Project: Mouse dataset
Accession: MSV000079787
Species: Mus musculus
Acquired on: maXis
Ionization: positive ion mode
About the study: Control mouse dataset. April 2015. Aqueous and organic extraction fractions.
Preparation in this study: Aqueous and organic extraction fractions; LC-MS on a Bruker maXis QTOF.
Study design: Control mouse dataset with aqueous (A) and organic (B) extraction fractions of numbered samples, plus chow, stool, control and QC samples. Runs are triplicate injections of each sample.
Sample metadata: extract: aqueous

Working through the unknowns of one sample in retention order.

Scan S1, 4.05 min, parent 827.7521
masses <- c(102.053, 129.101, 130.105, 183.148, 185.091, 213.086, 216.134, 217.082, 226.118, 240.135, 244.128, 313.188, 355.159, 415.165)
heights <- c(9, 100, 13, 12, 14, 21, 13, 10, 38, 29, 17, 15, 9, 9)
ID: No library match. Formula: undetermined. By mass alone: 102.053 C4H8NO2+.

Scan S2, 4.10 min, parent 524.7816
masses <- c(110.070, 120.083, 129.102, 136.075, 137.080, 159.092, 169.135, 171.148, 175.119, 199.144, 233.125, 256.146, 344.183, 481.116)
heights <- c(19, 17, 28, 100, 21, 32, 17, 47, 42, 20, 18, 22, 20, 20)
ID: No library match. Formula: undetermined.

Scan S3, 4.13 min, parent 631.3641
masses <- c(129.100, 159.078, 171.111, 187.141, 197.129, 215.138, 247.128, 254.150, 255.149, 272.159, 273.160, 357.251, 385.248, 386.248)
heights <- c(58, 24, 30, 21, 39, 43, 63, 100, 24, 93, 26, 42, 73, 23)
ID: C28H51N6O10+; most likely C28H50N6O10 as [M+H]+. No structure assigned.
Assigned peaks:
m/z 197.129 C10H17N2O2+
m/z 215.138 C10H19N2O3+
m/z 254.150 C12H20N3O3+
m/z 255.149 C16H19N2O+
m/z 272.159 C12H22N3O4+
m/z 386.248 C15H36N3O8+

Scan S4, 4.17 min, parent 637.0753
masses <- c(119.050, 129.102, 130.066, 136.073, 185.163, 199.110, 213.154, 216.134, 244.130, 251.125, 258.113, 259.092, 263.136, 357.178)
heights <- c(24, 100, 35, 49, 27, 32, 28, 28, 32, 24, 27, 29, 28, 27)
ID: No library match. Formula: undetermined.

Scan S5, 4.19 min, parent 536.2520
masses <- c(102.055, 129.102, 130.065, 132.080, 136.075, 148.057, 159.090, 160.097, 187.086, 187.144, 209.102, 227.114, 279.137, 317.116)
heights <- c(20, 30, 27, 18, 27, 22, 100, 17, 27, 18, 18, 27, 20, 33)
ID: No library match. Formula: undetermined. By mass alone: 130.065 C9H8N+, 102.055 C4H8NO2+.

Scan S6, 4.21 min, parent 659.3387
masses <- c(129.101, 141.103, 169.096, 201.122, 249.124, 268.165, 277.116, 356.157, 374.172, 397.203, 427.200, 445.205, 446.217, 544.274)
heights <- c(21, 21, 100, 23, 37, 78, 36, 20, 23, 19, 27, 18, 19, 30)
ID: C32H47N6O9+; most likely C32H46N6O9 as [M+H]+. No structure assigned.
Assigned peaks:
m/z 129.101 C6H13N2O+
m/z 141.103 C7H13N2O+
m/z 169.096 C8H13N2O2+
m/z 201.122 C9H17N2O3+
m/z 268.165 C13H22N3O3+
m/z 446.217 C24H32NO7+
m/z 544.274 C27H38N5O7+
Ranked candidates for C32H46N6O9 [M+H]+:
22% CC(NC(=O)C1CCCN1C(=O)C(Cc1ccccc1)NC(=O)C(N)CCC(=O)O)C(=O)NC(C(=O)N1CCCC1C(=O)O)C(C)C (in silico)
78% none of these

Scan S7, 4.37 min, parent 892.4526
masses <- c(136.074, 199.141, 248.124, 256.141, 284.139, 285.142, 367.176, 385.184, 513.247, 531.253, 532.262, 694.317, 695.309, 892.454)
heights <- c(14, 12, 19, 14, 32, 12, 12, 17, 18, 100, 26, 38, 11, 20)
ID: [M+H]+ of C44H61N9O11; probably CC(C)C(N)C(=O)NC(C(=O)NC(Cc1ccc(O)cc1)C(=O)N1CCCC1C(=O)NC(Cc1c[nH]c2ccccc12)C(=O)NC(C(=O)NC(CCC(N)=O)C(=O)O)C(C)O)C(C)C or a near isomer. Class: Polypeptides.
Ranked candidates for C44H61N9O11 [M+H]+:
74% CC(C)C(N)C(=O)NC(C(=O)NC(Cc1ccc(O)cc1)C(=O)N1CCCC1C(=O)NC(Cc1c[nH]c2ccccc12)C(=O)NC(C(=O)NC(CCC(N)=O)C(=O)O)C(C)O)C(C)C
26% none of these

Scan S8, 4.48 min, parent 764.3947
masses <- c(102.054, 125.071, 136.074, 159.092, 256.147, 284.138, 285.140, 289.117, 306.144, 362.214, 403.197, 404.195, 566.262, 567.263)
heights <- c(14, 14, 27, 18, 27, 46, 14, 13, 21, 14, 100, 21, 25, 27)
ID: Tentative composition C39H54N7O9+.
Assigned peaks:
m/z 102.054 C4H8NO2+
m/z 125.071 C6H9N2O+
m/z 159.092 C10H11N2+
m/z 284.138 C16H18N3O2+
m/z 566.262 C29H36N5O7+
Ranked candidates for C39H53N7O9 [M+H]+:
40% CC(C)C(N)C(=O)NC(C(=O)NC(Cc1ccc(O)cc1)C(=O)N1CCCC1C(=O)NC(Cc1c[nH]c2ccccc12)C(=O)NC(C(=O)O)C(C)O)C(C)C
60% none of these

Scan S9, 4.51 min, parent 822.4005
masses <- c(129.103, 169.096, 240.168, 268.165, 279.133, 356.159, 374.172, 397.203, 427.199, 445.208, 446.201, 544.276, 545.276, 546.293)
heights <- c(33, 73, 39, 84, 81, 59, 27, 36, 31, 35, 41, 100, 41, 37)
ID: C41H56N7O11+; most likely C41H55N7O11 as [M+H]+. No structure assigned. Class: Carboxylic acids and derivatives.
Assigned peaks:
m/z 129.103 C6H13N2O+
m/z 169.096 C8H13N2O2+
m/z 268.165 C13H22N3O3+

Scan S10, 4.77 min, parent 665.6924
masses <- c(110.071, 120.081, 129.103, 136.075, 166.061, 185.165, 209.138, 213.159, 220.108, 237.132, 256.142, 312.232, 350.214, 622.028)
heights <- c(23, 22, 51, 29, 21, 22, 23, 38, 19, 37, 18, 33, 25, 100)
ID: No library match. Formula: undetermined. By mass alone: 129.103 C6H13N2O+, 120.081 C8H10N+.

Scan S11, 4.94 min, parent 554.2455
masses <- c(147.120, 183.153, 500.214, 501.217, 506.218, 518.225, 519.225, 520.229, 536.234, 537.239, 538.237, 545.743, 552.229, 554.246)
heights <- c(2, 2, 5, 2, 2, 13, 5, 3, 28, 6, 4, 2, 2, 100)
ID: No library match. Formula: undetermined. Losses from the precursor: H2O to 536.234, 2 H2O to 518.225, 3 H2O to 500.214.

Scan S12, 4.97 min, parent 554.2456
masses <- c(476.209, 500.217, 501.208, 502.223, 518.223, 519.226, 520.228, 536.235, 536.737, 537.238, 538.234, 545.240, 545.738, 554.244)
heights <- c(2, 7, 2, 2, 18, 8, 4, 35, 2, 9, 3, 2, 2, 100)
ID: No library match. Candidate ion formulas, none certain: C30H34F2N3O5+ 0.17. Losses from the precursor: H2O to 536.235, 2 H2O to 518.223.

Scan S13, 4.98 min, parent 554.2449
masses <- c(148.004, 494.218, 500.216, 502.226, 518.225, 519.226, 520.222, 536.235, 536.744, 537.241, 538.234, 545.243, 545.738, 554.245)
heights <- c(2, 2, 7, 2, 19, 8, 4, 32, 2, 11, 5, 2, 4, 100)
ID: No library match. Candidate ion formulas, none certain: C30H34F2N3O5+ 0.17; C27H35F3N3O6+ 0.11. Losses from the precursor: H2O to 536.235, 2 H2O to 518.225.

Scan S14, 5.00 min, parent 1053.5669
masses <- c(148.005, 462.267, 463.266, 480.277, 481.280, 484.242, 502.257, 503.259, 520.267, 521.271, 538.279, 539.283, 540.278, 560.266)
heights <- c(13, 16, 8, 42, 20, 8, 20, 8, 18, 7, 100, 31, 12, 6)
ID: Ion formula C52H90N2NaO14S2+; adduct and structure open. Some main peaks are unassigned, so the spectrum may be mixed.

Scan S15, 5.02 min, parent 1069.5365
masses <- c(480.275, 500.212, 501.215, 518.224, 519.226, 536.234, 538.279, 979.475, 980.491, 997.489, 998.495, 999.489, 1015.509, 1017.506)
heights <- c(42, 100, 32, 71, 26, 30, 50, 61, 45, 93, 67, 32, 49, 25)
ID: Tentative composition C52H90KN2O14S2+. Another ion of the same compound would help confirm this.
Assigned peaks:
m/z 979.475 C48H80KN2O12S2+
m/z 980.491 C49H83KNO12S2+
m/z 997.489 C48H82KN2O13S2+
m/z 999.489 C49H84KO14S2+
m/z 1015.509 C52H84KN2O11S2+
m/z 1017.506 C48H86KN2O14S2+

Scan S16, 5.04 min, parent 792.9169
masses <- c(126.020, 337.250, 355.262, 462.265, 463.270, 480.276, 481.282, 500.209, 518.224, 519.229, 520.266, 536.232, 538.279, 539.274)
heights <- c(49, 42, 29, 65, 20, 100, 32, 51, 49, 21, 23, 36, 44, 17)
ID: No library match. Formula: undetermined.

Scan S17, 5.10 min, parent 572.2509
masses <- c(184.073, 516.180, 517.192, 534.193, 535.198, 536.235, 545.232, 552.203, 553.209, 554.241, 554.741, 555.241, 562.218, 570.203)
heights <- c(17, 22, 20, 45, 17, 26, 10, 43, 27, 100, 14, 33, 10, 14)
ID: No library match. Formula: undetermined. Losses from the precursor: H2O to 554.241.

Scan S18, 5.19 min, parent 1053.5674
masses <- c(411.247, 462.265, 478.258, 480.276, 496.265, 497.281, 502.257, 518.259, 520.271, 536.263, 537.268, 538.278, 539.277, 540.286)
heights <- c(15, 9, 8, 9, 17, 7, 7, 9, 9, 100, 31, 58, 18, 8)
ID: Tentative composition C52H90N2NaO14S2+. Some main peaks are unassigned, so the spectrum may be mixed.

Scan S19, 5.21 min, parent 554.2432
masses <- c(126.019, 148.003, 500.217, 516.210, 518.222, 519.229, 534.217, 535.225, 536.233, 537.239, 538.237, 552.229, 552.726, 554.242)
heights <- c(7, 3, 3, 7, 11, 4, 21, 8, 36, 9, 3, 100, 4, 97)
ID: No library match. Formula: undetermined. Losses from the precursor: H2O to 536.233, 2 H2O to 518.222. By mass alone: 126.019 C5H4NO3+.

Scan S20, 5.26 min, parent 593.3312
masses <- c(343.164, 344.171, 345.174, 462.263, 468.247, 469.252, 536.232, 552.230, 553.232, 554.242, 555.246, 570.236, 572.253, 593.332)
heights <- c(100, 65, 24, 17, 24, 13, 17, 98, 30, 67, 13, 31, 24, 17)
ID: C33H45N4O6+; most likely C33H44N4O6 as [M+H]+. No structure assigned. Some main peaks are unassigned, so the spectrum may be mixed.

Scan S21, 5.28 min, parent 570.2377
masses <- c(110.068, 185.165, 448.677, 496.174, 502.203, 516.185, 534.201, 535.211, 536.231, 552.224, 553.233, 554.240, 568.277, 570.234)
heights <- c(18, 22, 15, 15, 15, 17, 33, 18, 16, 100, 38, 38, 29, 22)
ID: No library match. Formula: undetermined. Losses from the precursor: H2O to 552.224.

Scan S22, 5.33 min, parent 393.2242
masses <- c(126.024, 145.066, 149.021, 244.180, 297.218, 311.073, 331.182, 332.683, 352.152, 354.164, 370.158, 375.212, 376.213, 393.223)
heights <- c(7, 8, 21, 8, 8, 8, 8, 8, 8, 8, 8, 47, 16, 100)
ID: Tentative composition C20H34NaO6+. This scan alone may not settle the call.

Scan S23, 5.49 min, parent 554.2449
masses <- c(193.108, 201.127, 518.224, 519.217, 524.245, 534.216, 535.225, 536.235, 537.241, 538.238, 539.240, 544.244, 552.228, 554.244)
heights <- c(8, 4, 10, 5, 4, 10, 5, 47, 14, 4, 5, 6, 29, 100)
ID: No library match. Candidate ion formulas, none certain: C30H34F2N3O5+ 0.15. Losses from the precursor: H2O to 536.235, 2 H2O to 518.224.

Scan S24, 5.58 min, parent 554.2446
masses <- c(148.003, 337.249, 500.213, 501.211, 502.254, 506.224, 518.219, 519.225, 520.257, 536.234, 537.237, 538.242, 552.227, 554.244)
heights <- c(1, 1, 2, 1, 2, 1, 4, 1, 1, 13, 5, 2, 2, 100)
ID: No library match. Candidate ion formulas, none certain: C23H40NO14+ 0.82. The first would be C23H39NO14 as [M+H]+. Under C23H40NO14+: fragment formulas: 536.234 C23H38NO13+, 518.219 C23H36NO12+, 506.224 C22H36NO12+, 501.211 C20H37O14+, 500.213 C23H34NO11+. Losses from the precursor: H2O to 536.234, 2 H2O to 518.219, 3 H2O to 500.213.

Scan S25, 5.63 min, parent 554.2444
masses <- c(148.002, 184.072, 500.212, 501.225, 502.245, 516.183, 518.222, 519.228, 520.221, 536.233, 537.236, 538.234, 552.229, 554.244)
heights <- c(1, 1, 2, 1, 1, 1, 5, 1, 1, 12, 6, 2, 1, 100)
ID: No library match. Candidate ion formulas, none certain: C23H40NO14+ 0.81. The first would be C23H39NO14 as [M+H]+. Under C23H40NO14+: peaks explained: 536.233 C23H38NO13+, 518.222 C23H36NO12+, 500.212 C23H34NO11+. Losses from the precursor: H2O to 536.233, 2 H2O to 518.222, 3 H2O to 500.212.

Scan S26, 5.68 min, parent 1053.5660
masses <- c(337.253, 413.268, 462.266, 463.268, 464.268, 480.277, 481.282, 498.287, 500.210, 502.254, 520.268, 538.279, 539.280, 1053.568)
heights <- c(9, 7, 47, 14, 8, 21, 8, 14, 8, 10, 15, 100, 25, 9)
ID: Ion formula C52H90N2NaO14S2+; adduct and structure open. Some main peaks are unassigned, so the spectrum may be mixed.

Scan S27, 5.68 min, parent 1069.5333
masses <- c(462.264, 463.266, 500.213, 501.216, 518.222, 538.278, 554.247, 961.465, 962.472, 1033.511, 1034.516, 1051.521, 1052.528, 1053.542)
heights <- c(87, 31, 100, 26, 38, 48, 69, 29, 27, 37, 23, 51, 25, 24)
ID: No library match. Formula: undetermined. Losses from the precursor: H2O to 1051.521, 2 H2O to 1033.511.

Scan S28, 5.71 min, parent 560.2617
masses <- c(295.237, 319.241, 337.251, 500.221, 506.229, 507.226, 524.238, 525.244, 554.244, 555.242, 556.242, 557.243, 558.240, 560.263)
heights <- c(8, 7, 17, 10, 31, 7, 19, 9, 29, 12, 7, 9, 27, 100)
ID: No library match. Formula: undetermined. Losses from the precursor: 2 H2O to 524.238, 3 H2O to 506.229.

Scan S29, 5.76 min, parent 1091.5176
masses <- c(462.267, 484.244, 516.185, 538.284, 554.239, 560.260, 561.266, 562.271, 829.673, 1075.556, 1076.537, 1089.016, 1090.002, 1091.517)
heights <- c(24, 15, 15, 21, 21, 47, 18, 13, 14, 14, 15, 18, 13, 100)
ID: Tentative composition C52H89KN2NaO14S2+. Another ion of the same compound would help confirm this.
